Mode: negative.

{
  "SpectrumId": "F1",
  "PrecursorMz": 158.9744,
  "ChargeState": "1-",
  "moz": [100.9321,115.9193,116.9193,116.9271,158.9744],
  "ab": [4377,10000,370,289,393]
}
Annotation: Reads as inorganic or metal-containing ion. Retention 27.9 min. CE 21.5.

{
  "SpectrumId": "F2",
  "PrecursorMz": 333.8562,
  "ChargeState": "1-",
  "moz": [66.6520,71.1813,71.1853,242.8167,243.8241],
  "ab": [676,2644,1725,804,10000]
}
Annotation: Reads as inorganic or metal-containing ion. A better scan would help confirm this. Retention 27.9 min. CE 21.5.

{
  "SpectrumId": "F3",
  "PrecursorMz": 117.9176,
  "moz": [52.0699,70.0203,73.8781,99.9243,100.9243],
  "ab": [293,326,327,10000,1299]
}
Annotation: Reads as inorganic or metal-containing ion. A better scan would help confirm this. The spectrum may be mixed. Retention 27.9 min. CE 21.5.

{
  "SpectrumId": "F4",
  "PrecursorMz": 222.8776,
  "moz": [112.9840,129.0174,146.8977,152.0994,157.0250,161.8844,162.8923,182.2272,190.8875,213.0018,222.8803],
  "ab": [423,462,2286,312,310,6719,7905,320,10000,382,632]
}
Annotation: Reads as inorganic or metal-containing ion. Retention 27.9 min. CE 21.5.

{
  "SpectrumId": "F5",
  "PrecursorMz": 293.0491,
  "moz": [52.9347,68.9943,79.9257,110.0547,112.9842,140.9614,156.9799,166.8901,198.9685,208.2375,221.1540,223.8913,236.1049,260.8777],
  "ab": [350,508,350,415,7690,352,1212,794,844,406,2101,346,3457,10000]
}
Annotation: Reads as inorganic or metal-containing ion. The spectrum may be mixed. Retention 27.7 min. CE 21.5.

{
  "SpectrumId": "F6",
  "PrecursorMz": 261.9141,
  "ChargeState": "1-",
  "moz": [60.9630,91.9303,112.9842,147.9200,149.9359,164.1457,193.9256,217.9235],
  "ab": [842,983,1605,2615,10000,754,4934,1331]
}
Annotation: Reads as inorganic or metal-containing ion. Retention 27.9 min. CE 21.5.

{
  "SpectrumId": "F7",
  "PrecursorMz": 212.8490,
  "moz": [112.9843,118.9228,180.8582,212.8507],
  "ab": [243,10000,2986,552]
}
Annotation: Reads as inorganic or metal-containing ion. The spectrum may be mixed. Retention 27.9 min. CE 21.5.

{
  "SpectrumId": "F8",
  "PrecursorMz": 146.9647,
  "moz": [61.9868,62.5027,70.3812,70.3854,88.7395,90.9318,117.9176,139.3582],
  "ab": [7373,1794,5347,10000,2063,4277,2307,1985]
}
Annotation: Reads as inorganic or metal-containing ion. A better scan would help confirm this. The spectrum may be mixed. Retention 27.8 min. CE 21.5.

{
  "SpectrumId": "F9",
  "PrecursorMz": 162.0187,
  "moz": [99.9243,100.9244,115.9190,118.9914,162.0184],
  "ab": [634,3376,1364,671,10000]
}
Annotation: Reads as inorganic or metal-containing ion. The spectrum may be mixed. Retention 27.7 min. CE 21.5.

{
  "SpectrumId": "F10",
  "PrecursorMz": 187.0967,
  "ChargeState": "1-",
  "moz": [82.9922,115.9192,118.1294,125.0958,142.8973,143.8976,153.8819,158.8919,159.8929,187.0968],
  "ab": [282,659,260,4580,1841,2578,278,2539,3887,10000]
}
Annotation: Reads as inorganic or metal-containing ion. A better scan would help confirm this. Retention 27.7 min. CE 21.5.

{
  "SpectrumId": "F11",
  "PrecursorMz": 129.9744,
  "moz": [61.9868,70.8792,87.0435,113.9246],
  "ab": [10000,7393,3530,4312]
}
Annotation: Reads as inorganic or metal-containing ion. Retention 27.7 min. CE 21.5.

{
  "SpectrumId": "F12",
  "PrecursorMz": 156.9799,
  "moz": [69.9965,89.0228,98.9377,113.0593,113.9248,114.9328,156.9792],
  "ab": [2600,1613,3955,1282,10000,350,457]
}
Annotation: Reads as inorganic or metal-containing ion. Retention 27.9 min. CE 21.5.

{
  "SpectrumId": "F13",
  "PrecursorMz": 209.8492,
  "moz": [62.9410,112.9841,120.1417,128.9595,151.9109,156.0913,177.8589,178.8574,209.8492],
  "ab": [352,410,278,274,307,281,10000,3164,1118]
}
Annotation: Reads as inorganic or metal-containing ion. A better scan would help confirm this. Retention 27.8 min. CE 21.5.

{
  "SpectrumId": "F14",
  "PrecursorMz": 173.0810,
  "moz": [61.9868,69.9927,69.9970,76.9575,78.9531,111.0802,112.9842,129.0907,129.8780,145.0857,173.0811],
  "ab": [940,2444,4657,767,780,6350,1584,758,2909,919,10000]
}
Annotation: Mass differences fit CO to 145.0857, CO2 to 129.0907. Retention 27.7 min. CE 21.5.

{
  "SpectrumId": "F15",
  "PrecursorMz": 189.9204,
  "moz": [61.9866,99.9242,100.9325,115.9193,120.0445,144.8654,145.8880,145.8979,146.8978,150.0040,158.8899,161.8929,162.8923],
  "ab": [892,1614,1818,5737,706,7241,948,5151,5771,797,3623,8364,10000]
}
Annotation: Reads as inorganic or metal-containing ion. Retention 27.7 min. CE 21.5.

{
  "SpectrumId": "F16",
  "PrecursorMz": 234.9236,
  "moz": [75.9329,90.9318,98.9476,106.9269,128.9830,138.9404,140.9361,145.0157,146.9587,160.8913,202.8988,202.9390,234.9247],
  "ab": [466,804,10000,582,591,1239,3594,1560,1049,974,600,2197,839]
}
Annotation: Reads as inorganic or metal-containing ion. Retention 27.7 min. CE 21.5.

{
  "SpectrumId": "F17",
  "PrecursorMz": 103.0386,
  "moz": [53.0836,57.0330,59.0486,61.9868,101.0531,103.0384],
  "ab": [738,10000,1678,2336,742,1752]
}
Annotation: Mass differences fit CO2 to 59.0486, CH2O2 to 57.0330. Retention 27.7 min. CE 21.5.

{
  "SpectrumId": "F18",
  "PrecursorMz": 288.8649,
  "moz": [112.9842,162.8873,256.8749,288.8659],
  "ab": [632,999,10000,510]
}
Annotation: Reads as inorganic or metal-containing ion. A better scan would help confirm this. Retention 27.7 min. CE 21.5.

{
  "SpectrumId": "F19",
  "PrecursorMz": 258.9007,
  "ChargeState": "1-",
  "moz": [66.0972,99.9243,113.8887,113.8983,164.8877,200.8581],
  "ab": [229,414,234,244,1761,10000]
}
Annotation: Reads as inorganic or metal-containing ion. A better scan would help confirm this. Retention 27.9 min. CE 21.5.

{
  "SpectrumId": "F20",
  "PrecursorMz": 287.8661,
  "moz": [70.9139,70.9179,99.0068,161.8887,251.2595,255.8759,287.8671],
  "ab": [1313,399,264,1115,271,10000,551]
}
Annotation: Reads as inorganic or metal-containing ion. A better scan would help confirm this. Retention 27.7 min. CE 21.5.

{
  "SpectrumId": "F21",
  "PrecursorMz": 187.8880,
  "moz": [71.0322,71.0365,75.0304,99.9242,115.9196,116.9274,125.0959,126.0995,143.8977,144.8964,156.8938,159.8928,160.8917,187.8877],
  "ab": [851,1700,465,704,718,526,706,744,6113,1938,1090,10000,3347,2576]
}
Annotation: Reads as inorganic or metal-containing ion. Retention 27.7 min. CE 21.5.

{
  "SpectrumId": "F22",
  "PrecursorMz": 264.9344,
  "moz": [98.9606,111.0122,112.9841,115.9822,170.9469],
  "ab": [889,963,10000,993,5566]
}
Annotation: Reads as inorganic or metal-containing ion. Retention 27.7 min. CE 21.5.

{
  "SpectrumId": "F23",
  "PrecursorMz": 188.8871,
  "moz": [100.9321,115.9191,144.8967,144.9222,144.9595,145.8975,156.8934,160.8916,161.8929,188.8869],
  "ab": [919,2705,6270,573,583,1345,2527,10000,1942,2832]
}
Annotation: Reads as inorganic or metal-containing ion. Retention 27.7 min. CE 21.5.

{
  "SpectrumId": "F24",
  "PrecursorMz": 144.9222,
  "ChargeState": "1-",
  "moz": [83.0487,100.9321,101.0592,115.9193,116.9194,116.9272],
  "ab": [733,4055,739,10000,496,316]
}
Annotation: Reads as inorganic or metal-containing ion. Retention 27.9 min. CE 21.5.

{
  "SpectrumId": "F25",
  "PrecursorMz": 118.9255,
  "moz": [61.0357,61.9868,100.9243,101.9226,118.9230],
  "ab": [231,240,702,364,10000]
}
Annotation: Reads as inorganic or metal-containing ion. The spectrum may be mixed. Retention 27.9 min. CE 21.5.

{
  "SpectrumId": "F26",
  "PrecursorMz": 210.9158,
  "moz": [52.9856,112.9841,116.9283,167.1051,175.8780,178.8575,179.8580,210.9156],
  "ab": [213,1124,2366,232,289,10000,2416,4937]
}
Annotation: Reads as inorganic or metal-containing ion. The spectrum may be mixed. Retention 27.9 min. CE 21.5.

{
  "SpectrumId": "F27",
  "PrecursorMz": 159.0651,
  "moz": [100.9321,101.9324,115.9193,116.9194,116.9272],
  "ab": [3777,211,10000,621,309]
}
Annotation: Reads as inorganic or metal-containing ion. The spectrum may be mixed. Retention 27.7 min. CE 21.5.

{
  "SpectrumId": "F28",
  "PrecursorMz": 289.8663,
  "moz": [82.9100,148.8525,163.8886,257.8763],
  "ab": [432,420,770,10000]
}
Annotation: Reads as inorganic or metal-containing ion. Retention 27.7 min. CE 21.5.

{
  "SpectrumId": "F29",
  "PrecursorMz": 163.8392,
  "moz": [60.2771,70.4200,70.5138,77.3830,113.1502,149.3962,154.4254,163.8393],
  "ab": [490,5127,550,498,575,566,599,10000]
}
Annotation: Reads as inorganic or metal-containing ion. A better scan would help confirm this. Retention 27.9 min. CE 21.5.

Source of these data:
Source: Solanum lycopersicum
Acquired on: Thermo Q Exactive Plus Orbitrap
Study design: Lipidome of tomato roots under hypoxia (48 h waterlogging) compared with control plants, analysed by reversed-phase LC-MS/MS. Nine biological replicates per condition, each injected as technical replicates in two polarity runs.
Treatment: hypoxia (48 h waterlogging)
Extract: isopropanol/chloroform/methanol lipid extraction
Strain: Moneymaker
Method: C30 reversed phase, negative mode
Material: roots
Data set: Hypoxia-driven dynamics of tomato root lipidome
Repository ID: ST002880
